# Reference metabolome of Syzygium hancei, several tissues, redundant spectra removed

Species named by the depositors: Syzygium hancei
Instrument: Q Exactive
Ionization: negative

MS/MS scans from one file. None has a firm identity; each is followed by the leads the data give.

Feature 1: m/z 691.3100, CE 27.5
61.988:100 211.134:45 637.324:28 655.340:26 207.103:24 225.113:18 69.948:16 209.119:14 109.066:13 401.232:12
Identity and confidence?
Fragments with one fitting formula: 109.066 C7H9O-. Formula: undetermined. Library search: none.

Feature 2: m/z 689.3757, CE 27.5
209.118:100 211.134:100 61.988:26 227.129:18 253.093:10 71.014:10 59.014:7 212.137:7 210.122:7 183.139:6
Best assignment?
Tentative composition C34H57O14-. (p = 0.66).
Annotated peaks: 59.014 C2H3O2-; 71.014 C3H3O2-; 183.139 C11H19O2-; 209.118 C12H17O3-; 211.134 C12H19O3-; 227.129 C12H19O4-; 253.093 C9H17O8-

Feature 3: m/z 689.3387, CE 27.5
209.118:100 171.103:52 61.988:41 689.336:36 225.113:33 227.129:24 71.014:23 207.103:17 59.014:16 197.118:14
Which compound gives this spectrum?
Tentative composition C33H53O15-. (p = 0.81).
Annotated peaks: 59.014 C2H3O2-; 71.014 C3H3O2-; 171.103 C9H15O3-; 197.118 C11H17O3-; 207.103 C12H15O3-; 209.118 C12H17O3-; 225.113 C12H17O4-; 227.129 C12H19O4-; 689.336 precursor

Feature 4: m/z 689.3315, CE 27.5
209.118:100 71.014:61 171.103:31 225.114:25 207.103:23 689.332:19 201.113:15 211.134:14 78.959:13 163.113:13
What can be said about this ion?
Formula candidates: C33H54O13P- 0.74. The first would be C33H55O13P as [M-H]-. Assuming C33H54O13P-: main product ions: 225.114 C12H17O4-, 211.134 C12H19O3-, 209.118 C12H17O3-, 207.103 C12H15O3-, 201.113 C10H17O4-, 171.103 C9H15O3-, 163.113 C11H15O-, 78.959 O3P-, 71.014 C3H3O2-. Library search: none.

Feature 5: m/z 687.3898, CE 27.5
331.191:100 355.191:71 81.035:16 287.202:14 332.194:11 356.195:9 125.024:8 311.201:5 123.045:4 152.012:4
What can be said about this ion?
Fragments with one fitting formula: 125.024 C6H5O3-, 81.035 C5H5O-. Formula: undetermined. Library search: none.

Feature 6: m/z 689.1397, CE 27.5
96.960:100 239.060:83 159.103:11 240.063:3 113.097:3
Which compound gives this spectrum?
Fragments with one fitting formula: 159.103 C8H15O3-. Formula candidates: C28H33O18S- 0.18. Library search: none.

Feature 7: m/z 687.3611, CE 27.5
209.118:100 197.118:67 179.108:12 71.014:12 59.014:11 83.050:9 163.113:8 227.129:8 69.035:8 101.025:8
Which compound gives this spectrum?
Fragments with one fitting formula: 163.113 C11H15O-, 101.025 C4H5O3-, 83.050 C5H7O-, 71.014 C3H3O2-, 69.035 C4H5O-, 59.014 C2H3O2-. Formula candidates: C34H55O14- 0.49; C35H51N4O10- 0.15. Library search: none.

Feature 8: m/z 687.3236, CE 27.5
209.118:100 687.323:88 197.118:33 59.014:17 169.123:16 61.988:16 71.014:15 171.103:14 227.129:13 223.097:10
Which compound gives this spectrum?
Tentative composition C33H51O15-. (p = 0.81).
Annotated peaks: 59.014 C2H3O2-; 71.014 C3H3O2-; 169.123 C10H17O2-; 171.103 C9H15O3-; 197.118 C11H17O3-; 209.118 C12H17O3-; 223.097 C12H15O4-; 227.129 C12H19O4-; 687.323 precursor

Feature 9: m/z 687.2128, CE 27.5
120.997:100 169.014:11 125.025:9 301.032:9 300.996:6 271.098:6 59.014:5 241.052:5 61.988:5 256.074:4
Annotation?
Fragments with one fitting formula: 125.025 C6H5O3-, 59.014 C2H3O2-. Formula candidates: C24H40N4O17P- 0.13. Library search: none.

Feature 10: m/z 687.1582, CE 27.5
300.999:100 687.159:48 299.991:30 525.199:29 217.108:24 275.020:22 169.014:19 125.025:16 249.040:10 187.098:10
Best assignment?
Fragments with one fitting formula: 125.025 C6H5O3-. Formula: undetermined. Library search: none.

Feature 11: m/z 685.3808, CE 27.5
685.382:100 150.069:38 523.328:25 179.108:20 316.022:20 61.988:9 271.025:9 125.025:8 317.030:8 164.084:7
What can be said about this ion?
Precursor loses C6H10O5 to 523.328. Formula candidates: C35H57O13- 0.87. Assuming C35H57O13-: fragments: 523.328 C29H47O8-, 179.108 C11H15O2-, 125.025 C6H5O3-. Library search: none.

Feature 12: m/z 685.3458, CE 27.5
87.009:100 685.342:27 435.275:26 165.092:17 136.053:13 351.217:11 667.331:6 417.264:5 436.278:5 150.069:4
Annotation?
Fragments with one fitting formula: 87.009 C3H3O3-. Formula candidates: C35H49N4O10- 0.28. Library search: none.

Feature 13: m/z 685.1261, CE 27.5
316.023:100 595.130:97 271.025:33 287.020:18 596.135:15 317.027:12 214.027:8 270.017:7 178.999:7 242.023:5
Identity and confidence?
Tentative composition C28H29O20-. Class: Flavonoids. (p = 0.88).
Annotated peaks: 316.023 C15H8O8-•; 595.130 C26H27O16- loss of C2H2O4

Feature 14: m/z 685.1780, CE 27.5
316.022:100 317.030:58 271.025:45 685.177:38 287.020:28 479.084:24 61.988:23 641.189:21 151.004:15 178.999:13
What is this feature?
Tentative composition C33H33O16-. (p = 0.75).
Annotated peaks: 316.022 C15H8O8-•; 317.030 C15H9O8-; 479.084 C21H19O13-; 641.189 C32H33O14- loss of CO2; 685.177 precursor

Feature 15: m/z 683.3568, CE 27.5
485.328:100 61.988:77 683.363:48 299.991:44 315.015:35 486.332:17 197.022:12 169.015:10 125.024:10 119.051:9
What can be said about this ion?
Fragments with one fitting formula: 125.024 C6H5O3-. Formula: undetermined. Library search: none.

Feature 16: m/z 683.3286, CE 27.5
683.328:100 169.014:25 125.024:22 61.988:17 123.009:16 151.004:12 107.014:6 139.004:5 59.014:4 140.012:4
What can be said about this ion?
Fragments with one fitting formula: 125.024 C6H5O3-, 59.014 C2H3O2-. Formula: undetermined. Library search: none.

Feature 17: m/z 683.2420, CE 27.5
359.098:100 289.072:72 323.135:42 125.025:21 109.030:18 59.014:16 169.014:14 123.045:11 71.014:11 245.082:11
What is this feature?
Formula candidates: C28H43O19- 0.59; C29H39N4O15- 0.10. Assuming C28H43O19-: assigned ions: 359.098 C15H19O10-, 323.135 C13H23O9-, 289.072 C15H13O6-, 245.082 C14H13O4-, 169.014 C7H5O5-, 125.025 C6H5O3-, 123.045 C7H7O2-, 109.030 C6H5O2-, 71.014 C3H3O2-, 59.014 C2H3O2-. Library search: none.

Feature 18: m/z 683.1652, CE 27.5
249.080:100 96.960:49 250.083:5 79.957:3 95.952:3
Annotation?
Formula candidates: C30H35O16S- 0.10. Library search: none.

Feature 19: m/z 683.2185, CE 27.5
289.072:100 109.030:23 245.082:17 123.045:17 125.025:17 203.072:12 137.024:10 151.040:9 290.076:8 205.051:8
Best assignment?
Tentative composition C31H39O17-. (p = 0.60).
Annotated peaks: 109.030 C6H5O2-; 123.045 C7H7O2-; 125.025 C6H5O3-; 137.024 C7H5O3-; 151.040 C8H7O3-; 203.072 C12H11O3-; 205.051 C11H9O4-; 245.082 C14H13O4-; 289.072 C15H13O6-

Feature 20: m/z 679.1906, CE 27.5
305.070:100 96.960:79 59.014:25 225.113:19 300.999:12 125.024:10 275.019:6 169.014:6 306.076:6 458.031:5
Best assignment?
Fragments with one fitting formula: 125.024 C6H5O3-, 59.014 C2H3O2-. Formula: undetermined. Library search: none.

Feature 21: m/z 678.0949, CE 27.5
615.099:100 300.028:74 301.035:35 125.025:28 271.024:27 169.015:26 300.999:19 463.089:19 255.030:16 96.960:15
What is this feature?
Fragments with one fitting formula: 125.025 C6H5O3-. Formula: undetermined. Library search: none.

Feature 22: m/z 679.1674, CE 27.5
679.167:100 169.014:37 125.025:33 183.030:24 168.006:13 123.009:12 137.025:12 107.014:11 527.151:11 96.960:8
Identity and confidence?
Tentative composition C34H31O15-. (p = 0.75).
Annotated peaks: 125.025 C6H5O3-; 137.025 C7H5O3-; 168.006 C7H4O5-•; 169.014 C7H5O5-; 183.030 C8H7O5-; 679.167 precursor

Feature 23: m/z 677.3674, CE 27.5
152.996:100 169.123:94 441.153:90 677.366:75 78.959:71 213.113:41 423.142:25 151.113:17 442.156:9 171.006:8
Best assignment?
Tentative composition C33H58O12P-.
Annotated peaks: 78.959 O3P-; 151.113 C10H15O-; 152.996 C3H6O5P-; 169.123 C10H17O2-; 171.006 C3H8O6P-; 213.113 C11H17O4-; 423.142 C17H28O10P-; 441.153 C17H30O11P-; 677.366 precursor

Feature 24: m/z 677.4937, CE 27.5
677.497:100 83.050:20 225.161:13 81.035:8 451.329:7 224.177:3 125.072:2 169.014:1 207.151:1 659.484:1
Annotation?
Fragments with one fitting formula: 125.072 C6H9N2O-, 83.050 C5H7O-, 81.035 C5H5O-. Formula: undetermined. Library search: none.

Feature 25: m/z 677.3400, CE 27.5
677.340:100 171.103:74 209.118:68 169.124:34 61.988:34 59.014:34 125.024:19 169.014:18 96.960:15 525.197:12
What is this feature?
Tentative composition C32H53O15-. (p = 0.81).
Annotated peaks: 59.014 C2H3O2-; 125.024 C6H5O3-; 169.014 C7H5O5-; 169.124 C10H17O2-; 171.103 C9H15O3-; 209.118 C12H17O3-; 677.340 precursor

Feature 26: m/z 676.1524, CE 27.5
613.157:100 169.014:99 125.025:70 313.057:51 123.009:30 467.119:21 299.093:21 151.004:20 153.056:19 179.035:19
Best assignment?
Tentative composition C30H30NO17-. (p = 0.58).
Annotated peaks: 125.025 C6H5O3-; 153.056 C8H9O3-; 169.014 C7H5O5-; 179.035 C9H7O4-; 299.093 C17H15O5-; 313.057 C13H13O9-; 467.119 C21H23O12-

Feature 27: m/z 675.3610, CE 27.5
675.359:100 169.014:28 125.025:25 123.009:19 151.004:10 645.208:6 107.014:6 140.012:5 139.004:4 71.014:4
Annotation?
Formula candidates: C33H55O14- 0.55. Assuming C33H55O14-: assigned ions: 169.014 C7H5O5-, 125.025 C6H5O3-, 71.014 C3H3O2-. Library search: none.

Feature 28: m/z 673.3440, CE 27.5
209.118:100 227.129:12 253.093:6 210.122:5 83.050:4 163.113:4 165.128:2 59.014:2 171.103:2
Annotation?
Tentative composition C33H53O14-. (p = 0.75).
Annotated peaks: 83.050 C5H7O-; 209.118 C12H17O3-; 227.129 C12H19O4-; 253.093 C9H17O8-

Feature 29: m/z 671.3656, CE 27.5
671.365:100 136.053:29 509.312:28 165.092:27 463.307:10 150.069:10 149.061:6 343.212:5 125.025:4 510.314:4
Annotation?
Fragments with one fitting formula: 125.025 C6H5O3-. Formula: undetermined. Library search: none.

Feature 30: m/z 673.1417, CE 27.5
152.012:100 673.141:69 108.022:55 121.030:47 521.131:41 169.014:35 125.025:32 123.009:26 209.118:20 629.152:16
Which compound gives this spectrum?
Tentative composition C31H29O17-. (p = 0.56).
Annotated peaks: 108.022 C6H4O2-•; 121.030 C7H5O2-; 125.025 C6H5O3-; 152.012 C7H4O4-•; 169.014 C7H5O5-; 209.118 C12H17O3-; 521.131 C24H25O13-; 629.152 C30H29O15- loss of CO2; 673.141 precursor
